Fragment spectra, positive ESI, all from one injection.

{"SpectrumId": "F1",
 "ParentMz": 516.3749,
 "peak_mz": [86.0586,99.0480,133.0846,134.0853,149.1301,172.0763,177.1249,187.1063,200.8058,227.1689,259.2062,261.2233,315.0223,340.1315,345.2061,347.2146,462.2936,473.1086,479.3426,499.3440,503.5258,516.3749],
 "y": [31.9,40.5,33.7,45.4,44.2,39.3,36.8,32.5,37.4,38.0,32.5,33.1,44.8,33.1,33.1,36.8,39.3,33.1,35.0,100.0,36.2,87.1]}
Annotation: Tentative composition C24H54NO10+. This spectrum alone may not be enough to confirm it. Some main peaks are unassigned, so the spectrum may be mixed. Retention 279 s.

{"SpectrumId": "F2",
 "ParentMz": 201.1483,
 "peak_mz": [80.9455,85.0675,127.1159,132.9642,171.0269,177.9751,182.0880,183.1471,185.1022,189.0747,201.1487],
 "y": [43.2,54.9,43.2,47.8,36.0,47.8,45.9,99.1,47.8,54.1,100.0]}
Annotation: Ion formula C11H21O3+; adduct and structure open. This scan alone may not settle the call. Some main peaks are unassigned, so the spectrum may be mixed. Retention 261 s.

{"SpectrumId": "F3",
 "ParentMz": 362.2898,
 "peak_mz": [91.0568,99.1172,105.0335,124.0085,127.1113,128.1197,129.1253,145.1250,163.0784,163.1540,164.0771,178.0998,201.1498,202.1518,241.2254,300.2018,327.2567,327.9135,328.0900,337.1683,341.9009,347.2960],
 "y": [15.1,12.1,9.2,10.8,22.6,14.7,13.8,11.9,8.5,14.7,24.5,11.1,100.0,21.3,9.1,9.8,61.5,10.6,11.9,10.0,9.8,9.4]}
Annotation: Tentative composition C19H40NO5+. Retention 433 s.

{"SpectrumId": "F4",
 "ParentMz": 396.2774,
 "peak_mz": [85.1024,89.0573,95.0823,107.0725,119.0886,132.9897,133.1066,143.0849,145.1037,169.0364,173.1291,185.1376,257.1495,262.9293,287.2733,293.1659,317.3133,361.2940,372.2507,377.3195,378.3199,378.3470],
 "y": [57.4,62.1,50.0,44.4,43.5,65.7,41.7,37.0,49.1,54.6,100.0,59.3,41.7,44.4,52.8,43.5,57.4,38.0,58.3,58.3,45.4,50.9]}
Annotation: Low-mass fragments fit 85.1024 C6H13+. Retention 442 s.

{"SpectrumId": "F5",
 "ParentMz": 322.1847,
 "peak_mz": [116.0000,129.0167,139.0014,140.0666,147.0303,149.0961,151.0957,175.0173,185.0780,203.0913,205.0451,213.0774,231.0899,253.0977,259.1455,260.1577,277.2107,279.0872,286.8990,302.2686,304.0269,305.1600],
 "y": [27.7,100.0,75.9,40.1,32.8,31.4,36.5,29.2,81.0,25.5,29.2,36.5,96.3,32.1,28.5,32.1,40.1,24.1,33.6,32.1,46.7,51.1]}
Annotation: Tentative composition C14H28NO7+. This ion alone may not settle the call. Some main peaks are unassigned, so the spectrum may be mixed. Retention 287 s.

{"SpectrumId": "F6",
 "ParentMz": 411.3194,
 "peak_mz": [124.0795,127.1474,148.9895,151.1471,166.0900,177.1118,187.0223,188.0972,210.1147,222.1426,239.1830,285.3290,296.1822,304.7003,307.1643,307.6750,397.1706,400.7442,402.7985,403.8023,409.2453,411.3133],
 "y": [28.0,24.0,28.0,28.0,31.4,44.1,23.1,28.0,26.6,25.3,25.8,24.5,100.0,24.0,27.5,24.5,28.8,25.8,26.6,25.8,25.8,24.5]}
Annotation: Low-mass fragments fit 127.1474 C9H19+. Retention 446 s.

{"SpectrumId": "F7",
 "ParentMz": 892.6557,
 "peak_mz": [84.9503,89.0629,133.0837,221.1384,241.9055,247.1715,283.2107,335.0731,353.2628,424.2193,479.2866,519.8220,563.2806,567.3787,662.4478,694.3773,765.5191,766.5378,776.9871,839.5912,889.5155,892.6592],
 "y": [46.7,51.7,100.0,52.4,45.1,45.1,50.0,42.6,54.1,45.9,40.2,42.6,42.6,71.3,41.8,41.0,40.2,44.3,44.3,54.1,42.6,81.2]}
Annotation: Tentative composition C44H94NO16+. This spectrum alone may not be enough to confirm it. Some main peaks are unassigned, so the spectrum may be mixed. Retention 446 s.

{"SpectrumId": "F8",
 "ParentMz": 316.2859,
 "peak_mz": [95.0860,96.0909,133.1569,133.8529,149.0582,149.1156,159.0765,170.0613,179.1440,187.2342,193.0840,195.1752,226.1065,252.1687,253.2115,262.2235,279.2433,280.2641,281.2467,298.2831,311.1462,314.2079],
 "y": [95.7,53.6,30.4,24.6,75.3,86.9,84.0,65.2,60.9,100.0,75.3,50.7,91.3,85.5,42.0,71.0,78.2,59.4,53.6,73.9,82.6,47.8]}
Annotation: Mass differences fit H2O + NH3 to 281.2467, 2 H2O to 280.2641. Low-mass fragments fit 95.0860 C7H11+. Retention 316 s.

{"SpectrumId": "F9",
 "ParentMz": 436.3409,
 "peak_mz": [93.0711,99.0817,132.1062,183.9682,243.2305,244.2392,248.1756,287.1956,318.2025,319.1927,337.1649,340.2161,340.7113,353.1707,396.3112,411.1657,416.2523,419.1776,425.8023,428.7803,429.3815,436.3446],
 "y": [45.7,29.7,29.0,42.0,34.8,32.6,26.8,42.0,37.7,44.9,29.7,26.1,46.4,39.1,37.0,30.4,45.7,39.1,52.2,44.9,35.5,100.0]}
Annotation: Low-mass fragments fit 99.0817 C6H11O+, 93.0711 C7H9+. Retention 385 s.

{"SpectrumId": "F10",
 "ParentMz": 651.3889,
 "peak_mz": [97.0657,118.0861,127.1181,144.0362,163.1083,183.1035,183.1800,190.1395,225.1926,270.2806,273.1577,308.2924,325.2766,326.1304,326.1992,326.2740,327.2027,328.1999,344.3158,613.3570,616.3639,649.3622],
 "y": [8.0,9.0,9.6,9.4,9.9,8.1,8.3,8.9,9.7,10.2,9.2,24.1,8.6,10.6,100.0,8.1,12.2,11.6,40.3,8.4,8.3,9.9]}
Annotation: Possibly a dimer of the ion at 326.1992. Low-mass fragments fit 118.0861 C5H12NO2+, 97.0657 C6H9O+. Retention 331 s.

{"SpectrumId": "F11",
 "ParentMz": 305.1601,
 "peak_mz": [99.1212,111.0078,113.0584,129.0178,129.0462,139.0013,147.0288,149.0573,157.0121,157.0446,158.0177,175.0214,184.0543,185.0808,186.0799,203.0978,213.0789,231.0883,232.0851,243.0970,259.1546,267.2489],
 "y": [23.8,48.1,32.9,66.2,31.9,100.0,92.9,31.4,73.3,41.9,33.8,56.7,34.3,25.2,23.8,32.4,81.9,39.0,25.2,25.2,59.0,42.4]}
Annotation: Tentative composition C14H25O7+. Some main peaks are unassigned, so the spectrum may be mixed. Retention 285 s.

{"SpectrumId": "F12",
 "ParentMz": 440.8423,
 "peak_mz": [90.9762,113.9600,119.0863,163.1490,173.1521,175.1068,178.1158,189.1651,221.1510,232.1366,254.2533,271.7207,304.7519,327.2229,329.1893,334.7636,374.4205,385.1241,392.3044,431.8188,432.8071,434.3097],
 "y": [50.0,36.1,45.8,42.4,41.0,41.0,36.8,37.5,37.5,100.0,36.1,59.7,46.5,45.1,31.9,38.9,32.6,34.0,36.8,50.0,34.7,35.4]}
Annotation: Low-mass fragments fit 163.1490 C12H19+, 119.0863 C9H11+. Retention 466 s.

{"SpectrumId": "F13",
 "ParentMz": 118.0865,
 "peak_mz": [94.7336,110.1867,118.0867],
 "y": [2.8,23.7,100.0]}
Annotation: Tentative composition C5H12NO2+. This scan alone may not settle the call. Retention 451 s.

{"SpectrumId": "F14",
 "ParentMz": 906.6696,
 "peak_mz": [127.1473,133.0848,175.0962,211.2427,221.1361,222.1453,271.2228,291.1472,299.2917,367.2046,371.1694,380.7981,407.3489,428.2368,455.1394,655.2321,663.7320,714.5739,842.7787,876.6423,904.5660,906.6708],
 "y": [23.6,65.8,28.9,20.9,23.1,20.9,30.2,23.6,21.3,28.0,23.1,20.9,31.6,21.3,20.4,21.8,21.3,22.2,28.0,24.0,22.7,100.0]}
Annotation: Low-mass fragments fit 127.1473 C9H19+. Retention 464 s.

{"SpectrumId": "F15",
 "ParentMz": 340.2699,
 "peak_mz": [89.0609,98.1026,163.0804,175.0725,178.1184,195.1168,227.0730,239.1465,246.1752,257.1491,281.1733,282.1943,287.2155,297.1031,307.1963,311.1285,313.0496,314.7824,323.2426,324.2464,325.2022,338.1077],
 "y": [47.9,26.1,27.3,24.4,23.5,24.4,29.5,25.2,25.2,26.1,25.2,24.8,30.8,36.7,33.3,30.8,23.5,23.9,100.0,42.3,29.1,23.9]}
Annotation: Tentative composition C16H38NO6+. This ion alone may not settle the call. Some main peaks are unassigned, so the spectrum may be mixed. Retention 271 s.

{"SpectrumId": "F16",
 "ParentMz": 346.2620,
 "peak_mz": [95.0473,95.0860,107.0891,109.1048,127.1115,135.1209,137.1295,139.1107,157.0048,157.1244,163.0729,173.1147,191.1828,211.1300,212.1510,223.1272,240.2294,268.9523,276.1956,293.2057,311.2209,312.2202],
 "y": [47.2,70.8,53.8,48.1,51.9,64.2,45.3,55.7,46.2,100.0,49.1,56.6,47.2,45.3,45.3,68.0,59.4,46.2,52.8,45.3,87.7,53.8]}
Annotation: Tentative composition C18H36NO5+. This scan alone may not settle the call. Some main peaks are unassigned, so the spectrum may be mixed. Retention 276 s.

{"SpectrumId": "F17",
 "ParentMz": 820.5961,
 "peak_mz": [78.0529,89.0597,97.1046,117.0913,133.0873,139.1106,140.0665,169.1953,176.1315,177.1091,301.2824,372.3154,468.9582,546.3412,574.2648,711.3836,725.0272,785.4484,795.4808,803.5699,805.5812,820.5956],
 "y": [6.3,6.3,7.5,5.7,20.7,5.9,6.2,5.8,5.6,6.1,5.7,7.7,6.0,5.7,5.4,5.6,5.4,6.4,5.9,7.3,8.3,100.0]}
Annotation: Mass differences fit NH3 to 803.5699. Low-mass fragments fit 169.1953 C12H25+, 89.0597 C4H9O2+. Retention 404 s.

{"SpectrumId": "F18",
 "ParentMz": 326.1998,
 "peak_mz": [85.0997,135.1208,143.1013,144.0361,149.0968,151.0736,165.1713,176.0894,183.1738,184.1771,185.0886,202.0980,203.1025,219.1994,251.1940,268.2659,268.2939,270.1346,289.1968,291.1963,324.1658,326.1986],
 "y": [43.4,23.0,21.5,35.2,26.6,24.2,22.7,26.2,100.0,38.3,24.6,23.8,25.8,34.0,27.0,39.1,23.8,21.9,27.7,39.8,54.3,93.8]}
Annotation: Low-mass fragments fit 85.0997 C6H13+. Retention 327 s.

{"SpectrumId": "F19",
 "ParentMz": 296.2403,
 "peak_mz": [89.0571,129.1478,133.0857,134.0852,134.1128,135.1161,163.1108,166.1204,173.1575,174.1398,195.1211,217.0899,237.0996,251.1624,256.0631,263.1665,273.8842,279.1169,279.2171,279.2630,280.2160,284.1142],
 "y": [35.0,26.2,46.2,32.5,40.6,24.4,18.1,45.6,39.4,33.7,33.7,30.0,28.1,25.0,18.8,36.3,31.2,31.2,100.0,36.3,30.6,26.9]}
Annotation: Ion formula C14H34NO5+; adduct and structure open. This scan alone may not settle the call. Some main peaks are unassigned, so the spectrum may be mixed. Retention 264 s.

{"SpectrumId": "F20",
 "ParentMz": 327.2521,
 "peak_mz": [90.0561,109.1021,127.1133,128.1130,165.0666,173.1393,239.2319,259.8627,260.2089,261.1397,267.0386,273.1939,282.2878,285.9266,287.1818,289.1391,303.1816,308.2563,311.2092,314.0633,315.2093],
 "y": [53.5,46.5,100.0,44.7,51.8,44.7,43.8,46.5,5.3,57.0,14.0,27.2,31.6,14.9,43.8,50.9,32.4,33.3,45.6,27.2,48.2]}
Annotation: Low-mass fragments fit 109.1021 C8H13+, 90.0561 C3H8NO2+. Retention 433 s.

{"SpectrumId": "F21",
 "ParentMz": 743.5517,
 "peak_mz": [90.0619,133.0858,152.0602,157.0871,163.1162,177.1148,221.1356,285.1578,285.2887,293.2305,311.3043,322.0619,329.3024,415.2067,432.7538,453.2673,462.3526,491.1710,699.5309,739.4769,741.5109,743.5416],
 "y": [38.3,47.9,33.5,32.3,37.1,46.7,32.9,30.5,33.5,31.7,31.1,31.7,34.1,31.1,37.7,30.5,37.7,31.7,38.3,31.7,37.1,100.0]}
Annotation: Tentative composition C38H79O13+. This ion alone may not settle the call. Some main peaks are unassigned, so the spectrum may be mixed. Retention 448 s.

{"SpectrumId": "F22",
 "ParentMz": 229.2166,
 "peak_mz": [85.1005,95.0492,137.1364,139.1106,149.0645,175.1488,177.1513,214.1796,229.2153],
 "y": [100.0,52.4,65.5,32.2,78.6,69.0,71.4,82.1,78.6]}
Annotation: Tentative composition C14H29O2+. This scan alone may not settle the call. Retention 372 s.

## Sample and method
Species: Homo sapiens
Instrument: maXis
Study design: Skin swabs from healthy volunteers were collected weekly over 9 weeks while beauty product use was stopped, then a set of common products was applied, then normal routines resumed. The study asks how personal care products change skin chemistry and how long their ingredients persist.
Method: C18 positive ESI, maXis Q-TOF
Clinical group: healthy
Time: week 9
Material: skin swab, Foot
Treatment: personal products resumed
Study: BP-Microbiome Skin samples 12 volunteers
